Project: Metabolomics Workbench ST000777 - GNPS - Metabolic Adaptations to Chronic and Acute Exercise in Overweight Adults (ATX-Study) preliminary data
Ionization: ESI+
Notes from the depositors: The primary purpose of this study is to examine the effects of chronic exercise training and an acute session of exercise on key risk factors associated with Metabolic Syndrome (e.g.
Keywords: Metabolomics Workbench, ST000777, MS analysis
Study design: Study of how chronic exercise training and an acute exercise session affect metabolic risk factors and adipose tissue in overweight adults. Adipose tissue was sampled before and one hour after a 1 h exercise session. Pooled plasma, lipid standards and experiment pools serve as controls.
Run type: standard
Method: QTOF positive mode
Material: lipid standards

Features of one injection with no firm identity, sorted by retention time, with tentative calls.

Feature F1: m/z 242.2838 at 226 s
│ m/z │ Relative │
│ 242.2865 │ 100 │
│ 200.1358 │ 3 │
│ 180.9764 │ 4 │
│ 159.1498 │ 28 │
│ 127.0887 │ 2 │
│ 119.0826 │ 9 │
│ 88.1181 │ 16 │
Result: Composition C16H36N+; not identified further.

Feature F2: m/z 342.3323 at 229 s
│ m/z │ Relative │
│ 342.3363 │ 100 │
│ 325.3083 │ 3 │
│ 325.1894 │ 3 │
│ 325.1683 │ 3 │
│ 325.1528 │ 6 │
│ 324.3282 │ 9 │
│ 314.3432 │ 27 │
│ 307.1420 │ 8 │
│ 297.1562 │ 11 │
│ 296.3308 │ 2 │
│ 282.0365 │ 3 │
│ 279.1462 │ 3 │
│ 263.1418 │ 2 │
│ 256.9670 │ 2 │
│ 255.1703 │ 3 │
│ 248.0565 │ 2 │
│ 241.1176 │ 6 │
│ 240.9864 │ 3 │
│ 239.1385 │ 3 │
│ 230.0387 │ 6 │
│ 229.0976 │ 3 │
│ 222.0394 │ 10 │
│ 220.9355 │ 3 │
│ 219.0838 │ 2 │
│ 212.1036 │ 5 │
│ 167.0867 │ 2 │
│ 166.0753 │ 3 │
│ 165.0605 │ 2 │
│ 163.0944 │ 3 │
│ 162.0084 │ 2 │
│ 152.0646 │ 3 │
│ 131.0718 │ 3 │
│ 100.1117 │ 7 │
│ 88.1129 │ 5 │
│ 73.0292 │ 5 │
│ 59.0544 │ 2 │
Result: Precursor loses NH3 to 325.3083. Small ions: 100.1117 C6H14N+, 88.1129 C5H14N+, 73.0292 C3H5O2+.

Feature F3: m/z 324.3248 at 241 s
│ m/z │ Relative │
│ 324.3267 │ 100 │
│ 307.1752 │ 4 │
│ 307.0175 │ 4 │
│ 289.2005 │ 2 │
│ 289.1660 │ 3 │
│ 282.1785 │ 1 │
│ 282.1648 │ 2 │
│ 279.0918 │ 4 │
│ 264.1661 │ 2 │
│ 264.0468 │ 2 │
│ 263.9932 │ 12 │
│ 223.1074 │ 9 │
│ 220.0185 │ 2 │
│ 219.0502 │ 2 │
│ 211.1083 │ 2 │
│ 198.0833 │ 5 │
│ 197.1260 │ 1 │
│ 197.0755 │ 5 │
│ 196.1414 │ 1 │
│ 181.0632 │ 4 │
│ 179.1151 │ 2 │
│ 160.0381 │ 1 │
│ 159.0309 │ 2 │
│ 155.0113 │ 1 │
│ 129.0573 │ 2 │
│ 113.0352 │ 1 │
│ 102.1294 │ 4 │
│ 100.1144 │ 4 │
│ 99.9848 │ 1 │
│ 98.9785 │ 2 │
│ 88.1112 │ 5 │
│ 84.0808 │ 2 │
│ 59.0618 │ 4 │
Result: Small ions: 88.1112 C5H14N+, 84.0808 C5H10N+.

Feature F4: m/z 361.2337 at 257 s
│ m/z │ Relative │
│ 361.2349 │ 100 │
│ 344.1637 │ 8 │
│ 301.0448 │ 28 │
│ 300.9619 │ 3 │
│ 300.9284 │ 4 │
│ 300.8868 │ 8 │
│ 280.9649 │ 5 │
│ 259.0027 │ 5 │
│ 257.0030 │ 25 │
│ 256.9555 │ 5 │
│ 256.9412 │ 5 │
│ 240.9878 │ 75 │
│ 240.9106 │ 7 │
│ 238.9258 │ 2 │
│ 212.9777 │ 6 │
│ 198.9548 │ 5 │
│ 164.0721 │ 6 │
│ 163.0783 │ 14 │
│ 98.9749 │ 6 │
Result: Tentative composition C20H34NaO4+. Another ion of the same compound would help confirm this.

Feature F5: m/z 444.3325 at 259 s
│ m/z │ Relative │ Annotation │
│ 444.3307 │ 100 │ C24H46NO6+ (precursor) │
│ 427.3734 │ 4 │  │
│ 427.3060 │ 55 │ C24H43O6+ (NH3 lost) │
│ 384.0195 │ 1 │  │
│ 340.0182 │ 2 │  │
│ 340.0065 │ 1 │  │
│ 323.9644 │ 3 │  │
│ 322.0276 │ 1 │  │
│ 322.0043 │ 2 │  │
│ 321.2379 │ 1 │  │
│ 315.1783 │ 28 │ C16H27O6+ (C8H19N lost) │
│ 279.9631 │ 4 │  │
│ 277.2130 │ 4 │  │
│ 235.9849 │ 2 │  │
│ 233.1892 │ 4 │ C16H25O+ │
│ 227.1220 │ 3 │  │
│ 217.9667 │ 8 │  │
│ 209.1188 │ 4 │ C12H17O3+ │
│ 175.9156 │ 6 │  │
│ 165.0958 │ 2 │  │
│ 133.0847 │ 3 │  │
│ 121.0664 │ 3 │  │
│ 89.0591 │ 2 │  │
│ 73.0288 │ 2 │  │
│ 57.0735 │ 1 │  │
Result: [M+NH4]+ of C24H42O6; best candidate, uncertain: CC(C)(C)CC(C)(C)c1ccc(OCCOCCOCCOCCOCCO)cc1. This scan alone may not settle the call. (p = 0.69).
Structure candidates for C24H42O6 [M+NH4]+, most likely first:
CC(C)(C)CC(C)(C)c1ccc(OCCOCCOCCOCCOCCO)cc1 (0.69)
CCCCCC(C)(C)c1ccc(OCCOCCOCCOCCOCCO)cc1 (0.03)
something else (0.28)

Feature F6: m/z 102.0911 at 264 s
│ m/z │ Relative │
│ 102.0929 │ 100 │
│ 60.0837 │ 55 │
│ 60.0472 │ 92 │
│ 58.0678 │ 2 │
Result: Tentative composition C5H12NO+.

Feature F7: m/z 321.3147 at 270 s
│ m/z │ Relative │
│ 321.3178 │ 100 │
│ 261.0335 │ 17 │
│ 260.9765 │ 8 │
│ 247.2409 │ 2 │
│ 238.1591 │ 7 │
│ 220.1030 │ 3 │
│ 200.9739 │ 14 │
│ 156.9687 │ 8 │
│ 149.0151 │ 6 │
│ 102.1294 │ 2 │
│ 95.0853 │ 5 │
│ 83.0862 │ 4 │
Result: Tentative composition C22H41O+. Another ion of the same compound would help confirm this.

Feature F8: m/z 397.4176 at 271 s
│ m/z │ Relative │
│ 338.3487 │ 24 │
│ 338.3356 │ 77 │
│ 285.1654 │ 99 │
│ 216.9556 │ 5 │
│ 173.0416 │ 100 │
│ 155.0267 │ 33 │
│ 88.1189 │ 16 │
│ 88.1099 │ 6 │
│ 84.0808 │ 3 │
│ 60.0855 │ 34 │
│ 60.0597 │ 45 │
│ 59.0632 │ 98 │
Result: Tentative composition C25H53N2O+.

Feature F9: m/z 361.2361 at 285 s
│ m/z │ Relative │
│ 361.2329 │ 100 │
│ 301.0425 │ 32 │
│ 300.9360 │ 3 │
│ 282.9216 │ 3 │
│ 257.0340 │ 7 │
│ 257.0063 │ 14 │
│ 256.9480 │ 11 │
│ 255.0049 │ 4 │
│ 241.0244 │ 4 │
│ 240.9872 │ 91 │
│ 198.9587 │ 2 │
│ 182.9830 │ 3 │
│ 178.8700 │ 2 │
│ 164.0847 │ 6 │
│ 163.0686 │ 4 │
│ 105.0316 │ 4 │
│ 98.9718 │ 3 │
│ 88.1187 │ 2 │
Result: Tentative composition C20H34NaO4+. Another ion of the same compound would help confirm this. Much of the strong signal is not assigned to this ion.

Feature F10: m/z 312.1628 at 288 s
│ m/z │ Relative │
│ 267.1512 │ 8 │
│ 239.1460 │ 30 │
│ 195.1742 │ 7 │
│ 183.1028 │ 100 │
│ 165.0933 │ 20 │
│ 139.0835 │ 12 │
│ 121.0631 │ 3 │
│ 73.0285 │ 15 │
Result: Tentative formulas, best first: C16H26NO3S+, score 0.75. If right, neutral C16H25NO3S, [M+H]+. Assuming C16H26NO3S+: peaks explained: 239.1460 C14H23OS+, 195.1742 C13H23O+, 183.1028 C10H15O3+, 165.0933 C7H17O2S+, 73.0285 C3H5O2+.

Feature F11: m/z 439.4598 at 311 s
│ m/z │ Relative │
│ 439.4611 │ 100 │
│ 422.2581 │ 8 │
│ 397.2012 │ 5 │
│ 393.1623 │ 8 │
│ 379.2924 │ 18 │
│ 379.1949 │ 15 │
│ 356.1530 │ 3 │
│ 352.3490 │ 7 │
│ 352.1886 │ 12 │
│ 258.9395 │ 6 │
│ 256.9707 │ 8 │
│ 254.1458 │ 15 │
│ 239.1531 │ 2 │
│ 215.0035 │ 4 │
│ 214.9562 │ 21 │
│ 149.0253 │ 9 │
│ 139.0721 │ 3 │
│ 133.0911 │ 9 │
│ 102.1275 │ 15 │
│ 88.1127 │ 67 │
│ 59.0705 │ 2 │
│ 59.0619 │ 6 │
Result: Composition C28H59N2O+; not identified further. This scan alone may not settle the call.

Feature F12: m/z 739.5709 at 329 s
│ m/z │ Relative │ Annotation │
│ 739.5751 │ 100 │ C40H81N2NaO6P+ (precursor) │
│ 680.5239 │ 1 │  │
│ 680.5034 │ 18 │ C37H72NNaO6P+ (C3H9N lost) │
│ 556.5032 │ 21 │  │
│ 556.4807 │ 4 │ C31H68NNaO3P+ (C9H13NO3 lost) │
│ 526.4976 │ 5 │ C34H65NNaO+ │
│ 413.2728 │ 13 │  │
Result: A weak lead: SM 35:1;O2, C40H81N2O6P, [M+Na]+. (p = 0.69)

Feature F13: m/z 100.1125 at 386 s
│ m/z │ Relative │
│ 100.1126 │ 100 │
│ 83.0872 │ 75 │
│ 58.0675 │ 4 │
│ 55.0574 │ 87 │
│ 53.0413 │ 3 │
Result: Composition C6H14N+; not identified further.

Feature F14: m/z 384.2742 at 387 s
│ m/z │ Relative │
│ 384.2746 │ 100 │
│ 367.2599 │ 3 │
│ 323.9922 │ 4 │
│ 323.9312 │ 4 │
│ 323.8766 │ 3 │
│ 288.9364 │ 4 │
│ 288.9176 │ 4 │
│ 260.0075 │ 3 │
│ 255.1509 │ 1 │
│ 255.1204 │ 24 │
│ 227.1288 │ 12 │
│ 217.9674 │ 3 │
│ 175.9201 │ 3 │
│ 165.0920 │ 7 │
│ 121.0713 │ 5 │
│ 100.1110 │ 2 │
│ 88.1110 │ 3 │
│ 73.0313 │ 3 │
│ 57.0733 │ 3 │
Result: Tentative composition C21H38NO5+.

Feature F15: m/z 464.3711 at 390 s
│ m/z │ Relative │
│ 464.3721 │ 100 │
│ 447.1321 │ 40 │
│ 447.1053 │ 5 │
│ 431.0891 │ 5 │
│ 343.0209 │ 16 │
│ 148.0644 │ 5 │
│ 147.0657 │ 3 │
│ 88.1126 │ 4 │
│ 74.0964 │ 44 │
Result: Small ions: 88.1126 C5H14N+, 74.0964 C4H12N+.

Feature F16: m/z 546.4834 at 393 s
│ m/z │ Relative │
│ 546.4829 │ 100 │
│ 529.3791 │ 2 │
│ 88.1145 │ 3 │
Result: Composition C33H65NNaO3+; not identified further. Another ion of the same compound would help confirm this.
